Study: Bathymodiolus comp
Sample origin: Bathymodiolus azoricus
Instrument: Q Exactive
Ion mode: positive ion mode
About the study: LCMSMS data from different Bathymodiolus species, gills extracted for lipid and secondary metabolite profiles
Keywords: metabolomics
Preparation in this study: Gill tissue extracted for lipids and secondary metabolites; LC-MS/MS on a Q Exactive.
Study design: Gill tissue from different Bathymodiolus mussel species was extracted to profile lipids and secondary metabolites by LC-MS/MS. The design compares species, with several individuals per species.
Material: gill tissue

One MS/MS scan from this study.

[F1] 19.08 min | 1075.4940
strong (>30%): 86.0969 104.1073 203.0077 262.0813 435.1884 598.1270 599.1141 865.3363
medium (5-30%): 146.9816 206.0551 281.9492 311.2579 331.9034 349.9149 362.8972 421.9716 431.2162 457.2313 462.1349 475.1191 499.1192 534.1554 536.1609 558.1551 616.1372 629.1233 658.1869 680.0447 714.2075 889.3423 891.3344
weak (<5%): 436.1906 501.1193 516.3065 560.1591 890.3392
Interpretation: Low-mass fragments fit 104.1073 C5H14NO+, 86.0969 C5H12N+. Possible markers: 104.1073 (choline), 86.0969 (leucine or isoleucine immonium). No confident formula. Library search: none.
